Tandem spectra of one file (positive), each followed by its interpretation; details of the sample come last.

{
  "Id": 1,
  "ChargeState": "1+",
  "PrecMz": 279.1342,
  "data": [[279.1343,1.00,"C14H19N2O4+ (precursor)"],[261.1230,0.39],[229.0979,0.32,"C13H13N2O2+ (CH6O2 lost)"],[219.0647,0.30],[188.1075,0.27,"C12H14NO+ (C2H5NO3 lost)"],[173.0962,0.23,"C12H13O+ (C2H6N2O3 lost)"],[247.1083,0.23,"C13H15N2O3+ (CH4O lost)"],[111.0443,0.23,"C6H7O2+ (C8H12N2O2 lost)"],[159.0806,0.21,"C11H11O+ (C3H8N2O3 lost)"],[216.1017,0.20,"C13H14NO2+ (CH5NO2 lost)"],[187.0749,0.20],[191.0694,0.20],[131.0858,0.16,"C10H11+ (C4H8N2O4 lost)"],[149.0600,0.16,"C9H9O2+ (C5H10N2O2 lost)"],[161.0972,0.16,"C11H13O+ (C3H6N2O3 lost)"],[234.1115,0.15],[145.1013,0.15,"C11H13+ (C3H6N2O4 lost)"],[187.1122,0.14,"C13H15O+ (CH4N2O3 lost)"]]
}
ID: Ion formula probably C14H19N2O4+. This scan alone may not settle the call. It comes off at 154 s.
Possible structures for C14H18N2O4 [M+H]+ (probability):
  Moskene, Cc1c([N+](=O)[O-])cc2c(c1[N+](=O)[O-])C(C)(C)CC2(C)C, p=27%
  something else, p=73%

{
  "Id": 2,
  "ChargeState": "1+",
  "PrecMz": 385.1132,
  "data": [[74.0972,1.00],[321.0996,0.21],[275.0917,0.17,"C15H15O5+ (C2H6O5 lost)"],[217.0862,0.14,"C13H13O3+ (C4H8O7 lost)"],[203.1069,0.14,"C13H15O2+ (C4H6O8 lost)"],[189.0910,0.13,"C12H13O2+ (C5H8O8 lost)"],[201.0916,0.13,"C13H13O2+ (C4H8O8 lost)"],[159.0804,0.13,"C11H11O+"],[229.0860,0.13,"C14H13O3+ (C3H8O7 lost)"],[171.0814,0.13,"C12H11O+"],[157.1014,0.13,"C12H13+"],[203.0704,0.12,"C12H11O3+ (C5H10O7 lost)"],[213.0910,0.12,"C14H13O2+ (C3H8O8 lost)"],[161.0960,0.12,"C11H13O+"],[197.0964,0.12,"C14H13O+ (C3H8O9 lost)"],[257.1175,0.12],[173.0965,0.12,"C12H13O+"],[303.0870,0.12,"C16H15O6+ (CH6O4 lost)"]]
}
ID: C17H21O10+; most likely C17H20O10 as [M+H]+. No structure assigned. It comes off at 156 s.

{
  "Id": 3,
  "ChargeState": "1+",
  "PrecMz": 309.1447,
  "data": [[309.1442,1.00,"C15H21N2O5+ (precursor)"],[291.1331,0.40],[217.0847,0.27],[175.0748,0.25],[246.1126,0.25,"C14H16NO3+ (CH5NO2 lost)"],[189.0901,0.24],[291.0940,0.23],[159.0801,0.23,"C11H11O+ (C4H10N2O4 lost)"],[161.0955,0.22],[173.0958,0.22,"C12H13O+ (C3H8N2O4 lost)"],[203.0692,0.22],[263.1367,0.21],[131.0860,0.19,"C10H11+ (C5H10N2O5 lost)"],[263.0954,0.19],[292.1185,0.19,"C15H18NO5+ (NH3 lost)"],[145.1013,0.19,"C11H13+ (C4H8N2O5 lost)"],[245.0825,0.18,"C14H13O4+ (CH8N2O lost)"],[147.0806,0.18,"C10H11O+ (C5H10N2O4 lost)"]]
}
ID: Ion formula probably C15H21N2O5+. This scan alone may not settle the call. It comes off at 156 s.

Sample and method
Source given for the study: environmental samples
MS platform: Q Exactive HF
Preparation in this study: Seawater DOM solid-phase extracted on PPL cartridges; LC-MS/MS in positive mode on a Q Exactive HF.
Material: seawater dissolved organic matter
Method: LC-MS/MS positive mode, Q Exactive HF
Setting: incubation experiment E3
Extract: PPL solid-phase extraction
Data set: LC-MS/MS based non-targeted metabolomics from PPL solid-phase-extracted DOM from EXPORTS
